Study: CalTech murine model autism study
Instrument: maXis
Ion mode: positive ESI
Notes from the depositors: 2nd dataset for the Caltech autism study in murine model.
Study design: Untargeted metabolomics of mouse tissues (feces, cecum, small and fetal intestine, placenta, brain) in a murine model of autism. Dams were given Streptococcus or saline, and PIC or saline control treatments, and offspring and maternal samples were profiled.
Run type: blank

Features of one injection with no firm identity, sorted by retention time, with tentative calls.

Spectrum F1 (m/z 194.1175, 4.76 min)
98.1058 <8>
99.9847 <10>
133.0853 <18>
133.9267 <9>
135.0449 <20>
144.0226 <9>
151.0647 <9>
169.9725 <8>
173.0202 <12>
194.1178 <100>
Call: Ion C11H16NO2+, likely [M+H]+ of C11H15NO2; structure open.

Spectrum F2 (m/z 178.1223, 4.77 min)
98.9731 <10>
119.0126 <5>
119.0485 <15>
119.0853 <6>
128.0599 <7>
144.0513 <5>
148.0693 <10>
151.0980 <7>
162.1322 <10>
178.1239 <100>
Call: Tentative composition C11H16NO+.

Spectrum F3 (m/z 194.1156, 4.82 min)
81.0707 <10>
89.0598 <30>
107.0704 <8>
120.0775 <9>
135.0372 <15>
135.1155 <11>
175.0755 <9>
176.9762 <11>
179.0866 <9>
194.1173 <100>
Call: Tentative composition C11H16NO2+. This scan alone may not settle the call.

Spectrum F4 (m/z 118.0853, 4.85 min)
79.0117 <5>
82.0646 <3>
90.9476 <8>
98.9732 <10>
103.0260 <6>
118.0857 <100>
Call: Tentative composition C5H12NO2+. This scan alone may not settle the call.

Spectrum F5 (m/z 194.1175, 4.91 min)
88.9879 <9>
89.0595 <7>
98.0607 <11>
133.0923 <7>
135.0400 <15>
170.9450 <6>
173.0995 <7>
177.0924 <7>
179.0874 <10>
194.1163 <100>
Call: Tentative composition C11H16NO2+.

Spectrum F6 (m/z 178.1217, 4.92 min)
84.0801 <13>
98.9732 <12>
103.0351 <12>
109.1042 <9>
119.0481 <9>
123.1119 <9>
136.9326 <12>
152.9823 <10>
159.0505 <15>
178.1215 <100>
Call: Tentative composition C11H16NO+. This scan alone may not settle the call.

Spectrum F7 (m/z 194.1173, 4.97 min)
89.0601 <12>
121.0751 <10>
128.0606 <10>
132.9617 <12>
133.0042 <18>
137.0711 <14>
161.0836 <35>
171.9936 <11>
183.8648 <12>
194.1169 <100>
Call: Ion C11H16NO2+, likely [M+H]+ of C11H15NO2; structure open.

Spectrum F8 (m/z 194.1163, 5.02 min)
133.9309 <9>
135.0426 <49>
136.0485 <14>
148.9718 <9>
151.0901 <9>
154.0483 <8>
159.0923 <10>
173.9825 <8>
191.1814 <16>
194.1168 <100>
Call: Tentative composition C11H16NO2+. This scan alone may not settle the call.

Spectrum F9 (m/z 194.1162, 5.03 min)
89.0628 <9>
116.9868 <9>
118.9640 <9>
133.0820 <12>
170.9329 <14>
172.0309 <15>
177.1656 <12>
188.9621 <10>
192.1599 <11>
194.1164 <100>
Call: Tentative composition C11H16NO2+. This scan alone may not settle the call.

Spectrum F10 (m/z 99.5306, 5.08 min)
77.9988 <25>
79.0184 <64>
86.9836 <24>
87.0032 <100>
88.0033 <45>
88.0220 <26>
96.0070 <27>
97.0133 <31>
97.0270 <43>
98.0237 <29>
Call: Unassigned.

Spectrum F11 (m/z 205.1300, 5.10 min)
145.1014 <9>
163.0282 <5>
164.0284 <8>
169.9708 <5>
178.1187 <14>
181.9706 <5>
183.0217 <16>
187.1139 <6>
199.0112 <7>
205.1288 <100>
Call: Losses from the precursor: HCN to 178.1187.

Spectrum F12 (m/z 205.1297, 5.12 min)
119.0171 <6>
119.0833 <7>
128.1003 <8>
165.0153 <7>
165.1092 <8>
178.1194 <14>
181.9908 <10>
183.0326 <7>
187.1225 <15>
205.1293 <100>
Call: Tentative composition C10H18N2NaO+. This scan alone may not settle the call.

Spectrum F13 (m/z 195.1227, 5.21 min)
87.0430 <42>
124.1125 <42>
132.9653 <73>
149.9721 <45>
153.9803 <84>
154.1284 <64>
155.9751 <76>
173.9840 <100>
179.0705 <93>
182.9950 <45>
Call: No annotation.

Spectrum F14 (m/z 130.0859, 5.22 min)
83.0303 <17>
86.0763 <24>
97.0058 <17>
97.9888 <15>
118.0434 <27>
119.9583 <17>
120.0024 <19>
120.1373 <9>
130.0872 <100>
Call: The ion is C6H12NO2+.

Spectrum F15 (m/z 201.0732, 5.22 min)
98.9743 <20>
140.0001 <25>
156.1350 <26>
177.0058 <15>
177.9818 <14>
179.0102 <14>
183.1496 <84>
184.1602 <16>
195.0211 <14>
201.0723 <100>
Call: No annotation.
